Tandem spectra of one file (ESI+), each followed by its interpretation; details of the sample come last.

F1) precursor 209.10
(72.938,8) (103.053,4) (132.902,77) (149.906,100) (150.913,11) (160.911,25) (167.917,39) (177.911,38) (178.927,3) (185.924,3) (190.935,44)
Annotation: Likely inorganic or metal-containing ion. Retention time: 124 s.

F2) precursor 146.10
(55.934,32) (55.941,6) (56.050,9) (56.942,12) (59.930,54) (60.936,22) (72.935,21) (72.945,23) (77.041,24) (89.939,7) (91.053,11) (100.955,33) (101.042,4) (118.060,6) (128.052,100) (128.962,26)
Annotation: Likely inorganic or metal-containing ion. This scan alone may not settle the call. Retention time: 125 s.

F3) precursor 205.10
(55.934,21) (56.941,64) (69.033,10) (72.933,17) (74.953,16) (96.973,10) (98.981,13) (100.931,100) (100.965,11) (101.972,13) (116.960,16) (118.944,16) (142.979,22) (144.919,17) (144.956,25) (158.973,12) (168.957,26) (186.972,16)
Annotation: Likely inorganic or metal-containing ion. Retention time: 126 s.

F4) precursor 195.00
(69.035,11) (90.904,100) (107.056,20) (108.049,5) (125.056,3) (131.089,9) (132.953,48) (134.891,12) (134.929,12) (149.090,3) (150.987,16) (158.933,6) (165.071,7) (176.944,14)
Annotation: Likely inorganic or metal-containing ion. Retention time: 126 s.

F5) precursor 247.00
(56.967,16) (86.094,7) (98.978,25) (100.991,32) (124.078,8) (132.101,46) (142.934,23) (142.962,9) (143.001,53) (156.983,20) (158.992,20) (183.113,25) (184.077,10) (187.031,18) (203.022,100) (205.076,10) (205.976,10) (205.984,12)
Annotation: Likely inorganic or metal-containing ion. This scan alone may not settle the call. Retention time: 127 s.

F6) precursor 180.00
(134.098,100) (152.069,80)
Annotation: Likely inorganic or metal-containing ion. This scan alone may not settle the call. Retention time: 129 s.

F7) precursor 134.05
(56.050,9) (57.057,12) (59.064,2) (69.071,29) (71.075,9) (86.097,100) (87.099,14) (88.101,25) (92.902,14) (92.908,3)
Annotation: Likely inorganic or metal-containing ion. This scan alone may not settle the call. Retention time: 130 s.

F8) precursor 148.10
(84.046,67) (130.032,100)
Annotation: Likely inorganic or metal-containing ion. This scan alone may not settle the call. Retention time: 130 s.

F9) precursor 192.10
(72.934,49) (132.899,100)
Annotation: Likely inorganic or metal-containing ion. This scan alone may not settle the call. Retention time: 130 s.

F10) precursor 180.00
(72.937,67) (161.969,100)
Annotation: Likely inorganic or metal-containing ion. This scan alone may not settle the call. Retention time: 142 s.

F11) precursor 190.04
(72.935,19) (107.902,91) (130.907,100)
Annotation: Likely inorganic or metal-containing ion. Retention time: 143 s.

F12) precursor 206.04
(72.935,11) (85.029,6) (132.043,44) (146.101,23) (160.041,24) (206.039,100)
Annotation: Likely inorganic or metal-containing ion. This scan alone may not settle the call. Retention time: 143 s.

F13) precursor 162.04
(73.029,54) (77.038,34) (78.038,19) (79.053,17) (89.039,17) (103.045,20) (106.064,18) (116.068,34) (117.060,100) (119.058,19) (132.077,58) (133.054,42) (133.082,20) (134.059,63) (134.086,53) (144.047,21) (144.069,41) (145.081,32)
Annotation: No formula scored well. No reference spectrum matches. Retention time: 148 s.

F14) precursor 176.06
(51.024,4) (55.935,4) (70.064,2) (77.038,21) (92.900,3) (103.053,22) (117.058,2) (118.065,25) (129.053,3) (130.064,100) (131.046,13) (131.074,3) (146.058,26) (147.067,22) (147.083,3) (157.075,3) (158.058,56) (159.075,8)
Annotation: Likely inorganic or metal-containing ion. This scan alone may not settle the call. Retention time: 148 s.

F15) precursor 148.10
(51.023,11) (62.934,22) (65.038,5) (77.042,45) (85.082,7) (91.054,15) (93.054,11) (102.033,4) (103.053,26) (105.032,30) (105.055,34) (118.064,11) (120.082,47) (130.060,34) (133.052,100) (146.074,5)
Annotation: Likely inorganic or metal-containing ion. This scan alone may not settle the call. Retention time: 148 s.

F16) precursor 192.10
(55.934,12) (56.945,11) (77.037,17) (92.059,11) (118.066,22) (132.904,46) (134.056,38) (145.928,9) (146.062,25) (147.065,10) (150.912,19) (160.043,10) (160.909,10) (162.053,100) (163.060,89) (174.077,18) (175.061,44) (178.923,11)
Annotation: Likely inorganic or metal-containing ion. This scan alone may not settle the call. Retention time: 149 s.

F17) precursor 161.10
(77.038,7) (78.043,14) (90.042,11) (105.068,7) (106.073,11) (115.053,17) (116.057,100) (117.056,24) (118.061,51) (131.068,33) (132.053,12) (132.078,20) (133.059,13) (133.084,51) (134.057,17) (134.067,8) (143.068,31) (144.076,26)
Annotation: Likely inorganic or metal-containing ion. This scan alone may not settle the call. Retention time: 149 s.

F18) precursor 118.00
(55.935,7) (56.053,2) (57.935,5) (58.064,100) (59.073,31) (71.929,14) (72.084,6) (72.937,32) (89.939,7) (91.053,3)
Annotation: Likely inorganic or metal-containing ion. This scan alone may not settle the call. Retention time: 152 s.

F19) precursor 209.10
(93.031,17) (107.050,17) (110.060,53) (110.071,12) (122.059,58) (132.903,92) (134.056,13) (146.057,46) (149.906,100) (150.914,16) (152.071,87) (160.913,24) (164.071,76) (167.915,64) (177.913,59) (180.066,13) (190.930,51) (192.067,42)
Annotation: Likely inorganic or metal-containing ion. This scan alone may not settle the call. Retention time: 152 s.

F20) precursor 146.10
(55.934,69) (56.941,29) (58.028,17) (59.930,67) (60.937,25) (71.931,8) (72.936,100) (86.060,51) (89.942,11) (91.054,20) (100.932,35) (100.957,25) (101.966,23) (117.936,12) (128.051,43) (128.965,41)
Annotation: Likely inorganic or metal-containing ion. Retention time: 154 s.

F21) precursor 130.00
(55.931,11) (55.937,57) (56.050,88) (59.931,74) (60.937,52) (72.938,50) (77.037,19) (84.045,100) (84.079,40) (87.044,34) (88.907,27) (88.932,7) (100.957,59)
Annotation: Likely inorganic or metal-containing ion. This scan alone may not settle the call. Retention time: 162 s.

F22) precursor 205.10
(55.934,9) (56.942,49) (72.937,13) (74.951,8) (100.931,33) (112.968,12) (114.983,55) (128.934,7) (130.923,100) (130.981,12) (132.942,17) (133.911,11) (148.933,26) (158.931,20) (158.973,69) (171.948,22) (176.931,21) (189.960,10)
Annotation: Likely inorganic or metal-containing ion. Retention time: 165 s.

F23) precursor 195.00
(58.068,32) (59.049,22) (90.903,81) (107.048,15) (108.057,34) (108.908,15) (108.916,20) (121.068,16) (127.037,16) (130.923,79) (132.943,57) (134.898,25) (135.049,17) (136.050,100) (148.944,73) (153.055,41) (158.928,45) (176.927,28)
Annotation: Likely inorganic or metal-containing ion. This scan alone may not settle the call. Retention time: 168 s.

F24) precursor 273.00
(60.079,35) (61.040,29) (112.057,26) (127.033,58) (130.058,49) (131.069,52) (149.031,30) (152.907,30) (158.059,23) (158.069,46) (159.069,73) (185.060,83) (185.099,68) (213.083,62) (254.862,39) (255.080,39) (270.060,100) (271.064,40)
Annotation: Likely inorganic or metal-containing ion. This scan alone may not settle the call. Retention time: 168 s.

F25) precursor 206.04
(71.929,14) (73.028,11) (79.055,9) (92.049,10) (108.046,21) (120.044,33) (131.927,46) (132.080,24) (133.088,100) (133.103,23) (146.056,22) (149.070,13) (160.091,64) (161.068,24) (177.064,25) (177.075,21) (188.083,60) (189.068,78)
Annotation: Likely inorganic or metal-containing ion. This scan alone may not settle the call. Retention time: 169 s.

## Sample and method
Source: Mus musculus
Acquired on: ABI Sciex 5600 TripleTOF
Study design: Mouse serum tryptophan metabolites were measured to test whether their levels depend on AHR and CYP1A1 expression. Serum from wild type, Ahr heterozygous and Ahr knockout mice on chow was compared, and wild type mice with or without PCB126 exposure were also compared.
Material: serum
Treatment: none (chow diet)
Genotype: Ahr heterozygous (Ahr+/-)
This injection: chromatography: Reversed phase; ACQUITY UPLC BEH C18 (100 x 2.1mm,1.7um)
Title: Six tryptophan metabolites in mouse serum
